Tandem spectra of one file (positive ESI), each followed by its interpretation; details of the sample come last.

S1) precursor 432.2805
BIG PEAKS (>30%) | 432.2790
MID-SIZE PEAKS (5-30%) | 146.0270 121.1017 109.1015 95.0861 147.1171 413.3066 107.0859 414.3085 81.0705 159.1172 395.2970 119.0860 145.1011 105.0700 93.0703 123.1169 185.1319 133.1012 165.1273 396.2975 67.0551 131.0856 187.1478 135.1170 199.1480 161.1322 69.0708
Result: Ion C24H40NaO5+, likely [M+Na]+ of C24H40O5; structure open. What was isolated is the M+1 isotope of that ion. RT 4.4 min.

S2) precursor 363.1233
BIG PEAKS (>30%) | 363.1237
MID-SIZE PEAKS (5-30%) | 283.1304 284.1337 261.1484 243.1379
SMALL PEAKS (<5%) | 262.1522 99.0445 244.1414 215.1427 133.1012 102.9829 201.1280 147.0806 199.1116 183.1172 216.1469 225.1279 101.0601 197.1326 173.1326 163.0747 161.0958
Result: Ion C17H24NaO5S+, likely [M+Na]+ of C17H24O5S; structure open. Another ion of the same compound would help confirm this. RT 4.4 min.
Assigned peaks: m/z 99.0445 C5H7O2+ | m/z 102.9829 CH4NaO2S+ | m/z 133.1012 C10H13+ | m/z 201.1280 C14H17O+ | m/z 215.1427 C15H19O+ | m/z 243.1379 C16H19O2+ | m/z 261.1484 C16H21O3+ | m/z 283.1304 C16H20NaO3+ loss of CH4O2S | m/z 363.1237 precursor

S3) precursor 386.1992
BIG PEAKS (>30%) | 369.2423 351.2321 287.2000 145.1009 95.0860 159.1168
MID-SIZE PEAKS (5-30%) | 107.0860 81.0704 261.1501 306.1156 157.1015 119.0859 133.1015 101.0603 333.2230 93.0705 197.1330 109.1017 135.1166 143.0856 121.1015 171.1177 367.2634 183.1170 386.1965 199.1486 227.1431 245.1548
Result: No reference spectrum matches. No confident formula. Small ions: 171.1177 C13H15+, 159.1168 C12H15+, 157.1015 C12H13+, 143.0856 C11H11+, 135.1166 C10H15+, 133.1015 C10H13+, 121.1015 C9H13+, 119.0859 C9H11+, 109.1017 C8H13+, 107.0860 C8H11+, 101.0603 C5H9O2+, 95.0860 C7H11+, 93.0705 C7H9+, 81.0704 C6H9+. RT 4.4 min.

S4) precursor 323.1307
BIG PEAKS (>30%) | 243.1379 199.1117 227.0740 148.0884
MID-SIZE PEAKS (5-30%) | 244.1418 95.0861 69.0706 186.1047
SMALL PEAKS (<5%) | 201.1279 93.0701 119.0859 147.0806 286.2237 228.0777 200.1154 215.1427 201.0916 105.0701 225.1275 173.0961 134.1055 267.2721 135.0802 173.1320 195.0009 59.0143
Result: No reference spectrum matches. Tentative formulas, best first: C17H23O4S+, score 0.28. Small ions: 95.0861 C7H11+, 69.0706 C5H9+. RT 4.4 min.

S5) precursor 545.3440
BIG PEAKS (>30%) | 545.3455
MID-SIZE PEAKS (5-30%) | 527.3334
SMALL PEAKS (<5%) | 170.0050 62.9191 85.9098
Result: Ion formula probably C30H50NaO7+. RT 4.4 min.

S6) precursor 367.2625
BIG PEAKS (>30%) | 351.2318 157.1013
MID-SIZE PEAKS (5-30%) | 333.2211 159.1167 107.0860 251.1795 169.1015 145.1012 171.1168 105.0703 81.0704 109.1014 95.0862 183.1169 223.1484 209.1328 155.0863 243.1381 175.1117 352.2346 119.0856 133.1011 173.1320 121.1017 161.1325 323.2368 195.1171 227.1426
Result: Ion formula probably C25H35O2+. RT 4.5 min.
Assigned peaks: m/z 81.0704 C6H9+ | m/z 95.0862 C7H11+ | m/z 105.0703 C8H9+ | m/z 107.0860 C8H11+ | m/z 109.1014 C8H13+ | m/z 119.0856 C9H11+ | m/z 121.1017 C9H13+ | m/z 133.1011 C10H13+ | m/z 145.1012 C11H13+ | m/z 155.0863 C12H11+ | m/z 157.1013 C12H13+ | m/z 159.1167 C12H15+ | m/z 161.1325 C12H17+ | m/z 169.1015 C13H13+ | m/z 171.1168 C13H15+ | m/z 173.1320 C13H17+ | m/z 175.1117 C12H15O+ | m/z 183.1169 C14H15+ | m/z 195.1171 C15H15+ | m/z 209.1328 C16H17+ | m/z 223.1484 C17H19+ | m/z 243.1381 C16H19O2+ | m/z 251.1795 C19H23+ | m/z 323.2368 C23H31O+ loss of C2H4O | m/z 333.2211 C24H29O+ loss of CH6O | m/z 351.2318 C24H31O2+ loss of CH4
Ranked candidates for C25H38O4 [M+H-2H2O]+: 0.05 5beta-Cholanic acid 3,7-dione methyl ester, COC(=O)CCC(C)C1CCC2C3C(=O)CC4CC(=O)CCC4(C)C3CCC12C | 0.04 COC(=O)CCC(C)C1CCC2C3C(=O)CC4C5OC5CCC4(C)C3CCC12C | 0.04 Methyl 3,6-dioxo-5beta-cholan-24-oate, COC(=O)CCC(C)C1CCC2C3CC(=O)C4CC(=O)CCC4(C)C3CCC12C | 0.87 other

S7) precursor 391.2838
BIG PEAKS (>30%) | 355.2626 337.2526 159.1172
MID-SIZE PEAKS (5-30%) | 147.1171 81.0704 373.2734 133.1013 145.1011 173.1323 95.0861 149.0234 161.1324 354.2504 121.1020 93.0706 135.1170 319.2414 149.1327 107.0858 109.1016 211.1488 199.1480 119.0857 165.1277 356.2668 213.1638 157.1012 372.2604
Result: Ion C24H39O4+, likely [M+H]+ of C24H38O4; structure open. Likely class: Steroids and steroid derivatives. RT 4.5 min.
Assigned peaks: m/z 81.0704 C6H9+ | m/z 93.0706 C7H9+ | m/z 95.0861 C7H11+ | m/z 107.0858 C8H11+ | m/z 109.1016 C8H13+ | m/z 119.0857 C9H11+ | m/z 121.1020 C9H13+ | m/z 133.1013 C10H13+ | m/z 135.1170 C10H15+ | m/z 145.1011 C11H13+ | m/z 147.1171 C11H15+ | m/z 149.0234 C8H5O3+ | m/z 149.1327 C11H17+ | m/z 157.1012 C12H13+ | m/z 159.1172 C12H15+ | m/z 161.1324 C12H17+ | m/z 165.1277 C11H17O+ | m/z 173.1323 C13H17+ | m/z 199.1480 C15H19+ | m/z 211.1488 C16H19+ | m/z 213.1638 C16H21+ | m/z 337.2526 C24H33O+ loss of 3 H2O | m/z 373.2734 C24H37O3+ loss of H2O
Ranked candidates for C24H38O4 [M+H]+: 0.06 3beta,6beta-Dihydroxychol-4-en-24-oic Acid, CC(CCC(=O)O)C1CCC2C3CC(O)C4=CC(O)CCC4(C)C3CCC12C | 0.06 3beta,7beta-Dihydroxychol-5-en-24-oic Acid, CC(CCC(=O)O)C1CCC2C3C(O)C=C4CC(O)CCC4(C)C3CCC12C | 0.88 other

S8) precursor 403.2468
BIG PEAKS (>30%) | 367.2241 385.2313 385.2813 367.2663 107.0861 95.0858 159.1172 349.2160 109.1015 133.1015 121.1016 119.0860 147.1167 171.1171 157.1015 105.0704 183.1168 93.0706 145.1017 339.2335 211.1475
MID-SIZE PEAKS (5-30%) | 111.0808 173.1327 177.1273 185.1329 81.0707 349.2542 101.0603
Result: Ion formula probably C24H35O5+. RT 4.5 min.
Assigned peaks: m/z 81.0707 C6H9+ | m/z 93.0706 C7H9+ | m/z 95.0858 C7H11+ | m/z 101.0603 C5H9O2+ | m/z 105.0704 C8H9+ | m/z 107.0861 C8H11+ | m/z 109.1015 C8H13+ | m/z 111.0808 C7H11O+ | m/z 119.0860 C9H11+ | m/z 121.1016 C9H13+ | m/z 133.1015 C10H13+ | m/z 145.1017 C11H13+ | m/z 147.1167 C11H15+ | m/z 157.1015 C12H13+ | m/z 159.1172 C12H15+ | m/z 171.1171 C13H15+ | m/z 173.1327 C13H17+ | m/z 177.1273 C12H17O+ | m/z 183.1168 C14H15+ | m/z 185.1329 C14H17+ | m/z 339.2335 C23H31O2+ loss of CH2O2 + H2O | m/z 349.2160 C24H29O2+ loss of 3 H2O

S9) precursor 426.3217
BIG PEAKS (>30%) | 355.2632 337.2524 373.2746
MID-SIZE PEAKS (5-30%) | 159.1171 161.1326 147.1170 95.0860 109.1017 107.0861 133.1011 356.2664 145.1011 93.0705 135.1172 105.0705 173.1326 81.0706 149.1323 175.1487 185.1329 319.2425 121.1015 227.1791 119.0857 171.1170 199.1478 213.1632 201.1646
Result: Likely Muricholic acid, CC(CCC(=O)O)C1CCC2C3C(O)C(O)C4CC(O)CCC4(C)C3CCC12C (C24H40O5, [M+NH4]+). Likely class: Steroids and steroid derivatives. RT 4.5 min.
Assigned peaks: m/z 81.0706 C6H9+ | m/z 93.0705 C7H9+ | m/z 95.0860 C7H11+ | m/z 105.0705 C8H9+ | m/z 107.0861 C8H11+ | m/z 109.1017 C8H13+ | m/z 119.0857 C9H11+ | m/z 121.1015 C9H13+ | m/z 133.1011 C10H13+ | m/z 135.1172 C10H15+ | m/z 145.1011 C11H13+ | m/z 147.1170 C11H15+ | m/z 149.1323 C11H17+ | m/z 159.1171 C12H15+ | m/z 161.1326 C12H17+ | m/z 171.1170 C13H15+ | m/z 173.1326 C13H17+ | m/z 175.1487 C13H19+ | m/z 185.1329 C14H17+ | m/z 199.1478 C15H19+ | m/z 201.1646 C15H21+ | m/z 227.1791 C17H23+ | m/z 337.2524 C24H33O+ loss of H11NO4 | m/z 355.2632 C24H35O2+ loss of H9NO3 | m/z 373.2746 C24H37O3+ loss of 2 H2O + NH3
Ranked candidates for C24H40O5 [M+NH4]+: 0.73 Muricholic acid, CC(CCC(=O)O)C1CCC2C3C(O)C(O)C4CC(O)CCC4(C)C3CCC12C | 0.05 CC(CCC(=O)O)C1CCC2C3C(O)CC4CC(O)CCC4(C)C3C(O)CC12C | 0.22 other

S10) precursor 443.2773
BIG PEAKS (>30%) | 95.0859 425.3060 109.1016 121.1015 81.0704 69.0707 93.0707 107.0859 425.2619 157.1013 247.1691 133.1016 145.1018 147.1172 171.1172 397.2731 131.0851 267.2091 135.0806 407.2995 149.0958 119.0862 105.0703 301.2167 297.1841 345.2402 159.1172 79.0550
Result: Ion formula probably C25H40NaO5+. RT 4.5 min.
Assigned peaks: m/z 69.0707 C5H9+ | m/z 79.0550 C6H7+ | m/z 81.0704 C6H9+ | m/z 93.0707 C7H9+ | m/z 95.0859 C7H11+ | m/z 105.0703 C8H9+ | m/z 107.0859 C8H11+ | m/z 109.1016 C8H13+ | m/z 119.0862 C9H11+ | m/z 121.1015 C9H13+ | m/z 131.0851 C10H11+ | m/z 133.1016 C10H13+ | m/z 135.0806 C9H11O+ | m/z 145.1018 C11H13+ | m/z 147.1172 C11H15+ | m/z 149.0958 C10H13O+ | m/z 157.1013 C12H13+ | m/z 159.1172 C12H15+ | m/z 171.1172 C13H15+ | m/z 247.1691 C16H23O2+ | m/z 297.1841 C18H26NaO2+ | m/z 301.2167 C20H29O2+ | m/z 345.2402 C20H34NaO3+ loss of C5H6O2 | m/z 397.2731 C24H38NaO3+ loss of CH2O2

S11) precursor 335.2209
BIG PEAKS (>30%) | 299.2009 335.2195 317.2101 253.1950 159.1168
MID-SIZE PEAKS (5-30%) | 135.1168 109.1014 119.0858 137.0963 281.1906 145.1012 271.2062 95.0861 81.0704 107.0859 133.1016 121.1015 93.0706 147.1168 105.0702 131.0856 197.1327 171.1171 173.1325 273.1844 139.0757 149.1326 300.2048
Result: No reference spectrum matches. No confident formula. Precursor loses H2O to 317.2101, 2 H2O to 299.2009, 3 H2O to 281.1906, CH2O2 + H2O to 271.2062. Small ions: 173.1325 C13H17+, 171.1171 C13H15+, 159.1168 C12H15+, 149.1326 C11H17+, 147.1168 C11H15+, 145.1012 C11H13+, 139.0757 C8H11O2+, 137.0963 C9H13O+, 135.1168 C10H15+, 133.1016 C10H13+, 131.0856 C10H11+, 121.1015 C9H13+, 119.0858 C9H11+, 109.1014 C8H13+, 107.0859 C8H11+, 105.0702 C8H9+, 95.0861 C7H11+, 93.0706 C7H9+, 81.0704 C6H9+. RT 4.6 min.

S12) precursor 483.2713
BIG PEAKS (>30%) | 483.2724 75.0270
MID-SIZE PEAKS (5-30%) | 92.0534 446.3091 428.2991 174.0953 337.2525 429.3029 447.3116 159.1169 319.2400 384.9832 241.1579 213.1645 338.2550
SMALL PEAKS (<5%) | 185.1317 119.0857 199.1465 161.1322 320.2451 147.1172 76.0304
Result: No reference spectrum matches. No confident formula. Small ions: 159.1169 C12H15+, 147.1172 C11H15+, 119.0857 C9H11+. RT 4.6 min.

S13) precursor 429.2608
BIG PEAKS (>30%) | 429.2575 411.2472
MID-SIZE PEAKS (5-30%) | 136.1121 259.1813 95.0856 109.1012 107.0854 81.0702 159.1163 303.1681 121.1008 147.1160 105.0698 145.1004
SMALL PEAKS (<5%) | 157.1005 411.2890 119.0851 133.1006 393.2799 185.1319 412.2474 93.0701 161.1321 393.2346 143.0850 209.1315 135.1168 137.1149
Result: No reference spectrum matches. No confident formula. Small ions: 136.1121 C9H14N+, 135.1168 C10H15+, 109.1012 C8H13+, 107.0854 C8H11+, 105.0698 C8H9+, 95.0856 C7H11+, 93.0701 C7H9+, 81.0702 C6H9+. RT 4.6 min.

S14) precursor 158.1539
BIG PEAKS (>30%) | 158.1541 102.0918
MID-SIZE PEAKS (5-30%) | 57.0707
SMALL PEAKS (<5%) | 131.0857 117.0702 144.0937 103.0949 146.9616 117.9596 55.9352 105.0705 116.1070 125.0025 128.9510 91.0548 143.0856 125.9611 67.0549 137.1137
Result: Ion C9H20NO+, likely [M+H]+ of C9H19NO; structure open. This scan alone may not settle the call. RT 4.6 min.
Assigned peaks: m/z 57.0707 C4H9+ | m/z 102.0918 C5H12NO+ loss of C4H8 | m/z 158.1541 precursor

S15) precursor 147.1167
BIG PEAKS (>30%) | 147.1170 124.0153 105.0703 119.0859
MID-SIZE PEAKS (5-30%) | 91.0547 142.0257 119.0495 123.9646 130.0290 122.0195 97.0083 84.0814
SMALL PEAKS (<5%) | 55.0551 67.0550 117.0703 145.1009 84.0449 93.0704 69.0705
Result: Composition C11H15+; not identified further. This scan alone may not settle the call. RT 4.6 min.
Assigned peaks: m/z 55.0551 C4H7+ loss of C7H8 | m/z 67.0550 C5H7+ loss of C6H8 | m/z 91.0547 C7H7+ loss of C4H8 | m/z 105.0703 C8H9+ loss of C3H6 | m/z 119.0859 C9H11+ loss of C2H4 | m/z 147.1170 precursor

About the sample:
Organism or sample type: Rattus norvegicus
MS platform: Q Exactive
Time: time point 4
Material: feces
Method: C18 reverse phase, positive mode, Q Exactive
Extract: methanol-water methanol-water (1:1)
Treatment: prebiotic diet (GOS and polydextrose)
Sleep: sleep deprivation
Latitude and longitude as deposited: 42.06 N, 87.67 W
Strain: Sprague Dawley
Study: ONR Primary - Stool and Plasma
